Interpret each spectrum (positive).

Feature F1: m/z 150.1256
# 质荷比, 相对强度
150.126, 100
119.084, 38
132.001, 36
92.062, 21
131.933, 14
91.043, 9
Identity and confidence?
Ion formula probably C10H16N+. A better scan would help confirm this. Retention 105 s.

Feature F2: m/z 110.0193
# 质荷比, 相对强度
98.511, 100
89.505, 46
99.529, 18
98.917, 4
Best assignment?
Probably not a sample metabolite as such: magnesium adduct ion, MgC2H4N3O+. A better scan would help confirm this. Retention 143 s.

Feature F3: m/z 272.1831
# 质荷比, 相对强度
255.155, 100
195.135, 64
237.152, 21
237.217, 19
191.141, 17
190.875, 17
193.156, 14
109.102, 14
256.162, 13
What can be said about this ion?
Ion formula probably C14H26NO4+. This ion alone may not settle the call. Retention 271 s.

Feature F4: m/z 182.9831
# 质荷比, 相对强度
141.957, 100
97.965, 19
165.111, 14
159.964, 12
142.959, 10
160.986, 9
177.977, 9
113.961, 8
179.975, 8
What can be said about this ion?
Likely inorganic or metal-containing ion. Retention 310 s.

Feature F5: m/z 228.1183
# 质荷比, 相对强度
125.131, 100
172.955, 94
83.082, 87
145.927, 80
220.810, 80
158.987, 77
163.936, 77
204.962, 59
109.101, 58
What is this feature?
Ion formula probably C9H19NNaO4+. This ion alone may not settle the call. Retention 366 s.

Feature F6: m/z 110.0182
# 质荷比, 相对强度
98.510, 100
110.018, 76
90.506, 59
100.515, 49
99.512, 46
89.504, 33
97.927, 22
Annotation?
Probably not a sample metabolite as such: magnesium adduct ion, MgC2H7O2Na+. A better scan would help confirm this. Retention 398 s.

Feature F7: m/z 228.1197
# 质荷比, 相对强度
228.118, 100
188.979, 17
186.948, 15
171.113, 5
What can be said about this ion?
Ion formula probably C9H19NNaO4+. This ion alone may not settle the call. Retention 399 s.

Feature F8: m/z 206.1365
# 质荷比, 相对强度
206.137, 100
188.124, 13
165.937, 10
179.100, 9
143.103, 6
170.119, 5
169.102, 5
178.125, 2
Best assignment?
Ion formula probably C9H20NO4+. A better scan would help confirm this. Retention 400 s.

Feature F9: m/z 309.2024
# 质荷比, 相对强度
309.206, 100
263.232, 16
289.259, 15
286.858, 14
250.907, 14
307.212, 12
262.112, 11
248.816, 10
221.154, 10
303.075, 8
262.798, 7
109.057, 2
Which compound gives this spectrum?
Ion formula probably C16H30NaO4+. This ion alone may not settle the call. Retention 404 s.

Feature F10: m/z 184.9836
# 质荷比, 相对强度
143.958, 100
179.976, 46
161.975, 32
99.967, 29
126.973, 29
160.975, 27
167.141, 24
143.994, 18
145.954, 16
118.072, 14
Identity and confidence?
Likely inorganic or metal-containing ion. A better scan would help confirm this. Retention 405 s.

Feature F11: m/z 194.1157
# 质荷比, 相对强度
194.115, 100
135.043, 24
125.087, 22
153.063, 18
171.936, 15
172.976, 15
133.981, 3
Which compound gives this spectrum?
Ion formula probably C11H16NO2+. A better scan would help confirm this. Retention 419 s.

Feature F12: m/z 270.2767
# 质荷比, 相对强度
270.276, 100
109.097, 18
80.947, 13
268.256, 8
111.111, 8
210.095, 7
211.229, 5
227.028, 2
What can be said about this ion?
Ion formula probably C17H36NO+. A better scan would help confirm this. Retention 438 s.

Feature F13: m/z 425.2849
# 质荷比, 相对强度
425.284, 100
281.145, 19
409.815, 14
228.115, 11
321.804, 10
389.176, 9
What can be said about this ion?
Ion formula probably C22H42NaO6+. This ion alone may not settle the call. Retention 447 s.

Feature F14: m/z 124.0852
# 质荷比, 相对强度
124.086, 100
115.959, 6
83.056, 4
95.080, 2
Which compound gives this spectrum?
Ion formula probably C6H10N3+. A better scan would help confirm this. Retention 461 s.

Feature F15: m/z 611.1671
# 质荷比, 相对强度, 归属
371.099, 100, C16H19O10+
355.070, 97, 
223.063, 58, 
356.069, 56, 
266.996, 52, C7H7O11+
285.011, 36, C7H9O12+
357.076, 32, 
359.021, 32, C13H11O12+
286.006, 30, 
429.095, 29, C25H17O7+ loss of C2H14O9
267.998, 24, 
115.074, 18, C6H11O2+
372.100, 18, 
207.038, 18, 
Which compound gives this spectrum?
Ion formula probably C27H31O16+. This ion alone may not settle the call. Retention 494 s.

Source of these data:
Mass spectrometer: maXis
Study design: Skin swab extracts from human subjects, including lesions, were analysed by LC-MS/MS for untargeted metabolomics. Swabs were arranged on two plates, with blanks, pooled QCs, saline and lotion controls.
Run type: blank
Project: skin swabs
